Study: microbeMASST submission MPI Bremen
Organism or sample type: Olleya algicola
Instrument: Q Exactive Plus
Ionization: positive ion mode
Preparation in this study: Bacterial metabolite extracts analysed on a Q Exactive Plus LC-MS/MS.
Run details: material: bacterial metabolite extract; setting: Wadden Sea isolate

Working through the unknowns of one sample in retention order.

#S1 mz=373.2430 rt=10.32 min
strong (>30%): 86.0966 [C5H12N+] 242.1490 [C11H20N3O3+ (C6H13NO2 lost)]
medium (5-30%): 131.1173 [C6H15N2O+] 243.1329 [C11H19N2O4+ (C6H14N2O lost)] 225.1217 260.1596 [C11H22N3O4+ (C6H11NO lost)]
weak (<5%): 129.1021 [C6H13N2O+]
Which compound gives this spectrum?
[M+H]+ of C17H32N4O5; a weak lead is Gln-Leu-Ile, CCC(C)C(NC(=O)C(CC(C)C)NC(=O)C(N)CCC(N)=O)C(=O)O or something close to it. (p = 0.50)

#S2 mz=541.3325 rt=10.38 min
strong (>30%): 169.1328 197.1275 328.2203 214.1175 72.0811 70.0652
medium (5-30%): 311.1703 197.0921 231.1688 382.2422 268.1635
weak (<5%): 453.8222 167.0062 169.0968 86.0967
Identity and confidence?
Low-mass fragments fit 72.0811 C4H10N+, 70.0652 C4H8N+. No confident formula. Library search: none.

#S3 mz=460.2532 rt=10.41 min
strong (>30%): 216.1223 [C10H18NO4+]
medium (5-30%): 123.1167 [C9H15+] 460.2521 [C22H38NO9+ precursor] 159.0647 [C7H11O4+] 145.0490 [C6H9O4+]
weak (<5%): 86.0967 [C5H12N+] 242.1377 [C12H20NO4+] 116.0701 [C5H10NO2+]
Annotation?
Ion formula probably C22H38NO9+. (p = 0.75)
